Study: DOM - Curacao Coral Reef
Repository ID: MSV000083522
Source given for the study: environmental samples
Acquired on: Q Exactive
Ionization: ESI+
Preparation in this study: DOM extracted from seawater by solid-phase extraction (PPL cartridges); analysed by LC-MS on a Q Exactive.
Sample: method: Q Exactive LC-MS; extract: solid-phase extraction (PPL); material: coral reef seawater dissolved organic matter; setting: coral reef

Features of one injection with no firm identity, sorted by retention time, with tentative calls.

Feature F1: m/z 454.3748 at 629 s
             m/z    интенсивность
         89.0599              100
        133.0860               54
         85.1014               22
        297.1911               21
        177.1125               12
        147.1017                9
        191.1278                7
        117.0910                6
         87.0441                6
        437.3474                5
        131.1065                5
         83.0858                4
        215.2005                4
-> Tentatively CCCCCCCCCCCOCCOCCOCCOCCOCCOCCO or a related isomer (C23H48O7, [M+NH4]+). Class: Organooxygen compounds.

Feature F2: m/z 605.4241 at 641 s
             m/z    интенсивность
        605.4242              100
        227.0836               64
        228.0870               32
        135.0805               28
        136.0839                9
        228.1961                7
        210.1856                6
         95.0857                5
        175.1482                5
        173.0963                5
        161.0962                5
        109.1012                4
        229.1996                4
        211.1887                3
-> [M+Na]+ of C30H62O10; probably Polidocanol, CCCCCCCCCCCCOCCOCCOCCOCCOCCOCCOCCOCCOCCO or a near isomer. Another ion of the same compound would help confirm this.

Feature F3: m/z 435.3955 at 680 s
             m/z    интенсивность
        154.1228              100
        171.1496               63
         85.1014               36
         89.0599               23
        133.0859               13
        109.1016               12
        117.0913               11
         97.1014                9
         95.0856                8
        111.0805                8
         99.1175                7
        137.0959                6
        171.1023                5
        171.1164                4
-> Likely formula C27H50N2O2 ([M+H]+, ion C27H51N2O2+).

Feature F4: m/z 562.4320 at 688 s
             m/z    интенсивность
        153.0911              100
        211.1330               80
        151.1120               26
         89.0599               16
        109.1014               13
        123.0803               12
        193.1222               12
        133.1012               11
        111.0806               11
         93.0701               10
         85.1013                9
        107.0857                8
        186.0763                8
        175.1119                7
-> Tentative composition C28H61NNaO8+. Another ion of the same compound would help confirm this.

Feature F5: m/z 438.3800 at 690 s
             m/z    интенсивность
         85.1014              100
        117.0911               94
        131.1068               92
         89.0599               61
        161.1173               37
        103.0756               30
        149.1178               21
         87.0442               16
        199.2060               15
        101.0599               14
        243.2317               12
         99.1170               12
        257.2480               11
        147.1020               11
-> By mass alone: 161.1173 C8H17O3+, 131.1068 C7H15O2+, 117.0911 C6H13O2+, 89.0599 C4H9O2+, 85.1014 C6H13+. Commonly read as 89.0599 (polyethylene glycol unit), though other structures fit.

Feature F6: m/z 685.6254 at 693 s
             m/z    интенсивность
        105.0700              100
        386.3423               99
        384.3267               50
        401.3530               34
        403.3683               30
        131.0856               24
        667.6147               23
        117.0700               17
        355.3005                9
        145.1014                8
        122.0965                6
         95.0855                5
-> Mass differences fit H2O to 667.6147. Likely formula C44H80N2O3 ([M+H]+, ion C44H81N2O3+).
Chance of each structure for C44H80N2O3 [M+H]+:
- CCCCCCCCCCCCCCCCCC(=O)NCc1cccc(CNC(=O)CCCCCCCCCCC(O)CCCCCC)c1: 30%
- none of these: 70%

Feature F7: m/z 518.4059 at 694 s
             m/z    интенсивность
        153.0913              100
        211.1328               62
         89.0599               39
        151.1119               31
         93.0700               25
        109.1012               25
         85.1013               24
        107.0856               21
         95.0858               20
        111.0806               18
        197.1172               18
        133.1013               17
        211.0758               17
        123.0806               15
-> Likely formula C28H52O7 ([M+NH4]+, ion C28H56NO7+).

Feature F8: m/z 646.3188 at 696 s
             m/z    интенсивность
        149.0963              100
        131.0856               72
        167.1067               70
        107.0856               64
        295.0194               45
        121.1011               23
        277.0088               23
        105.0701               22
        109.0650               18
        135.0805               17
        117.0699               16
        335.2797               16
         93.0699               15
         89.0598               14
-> By mass alone: 149.0963 C10H13O+, 131.0856 C10H11+, 121.1011 C9H13+, 107.0856 C8H11+, 105.0701 C8H9+. Tentative formulas, best first: C29H48N3O13+ (97% of fragment height).
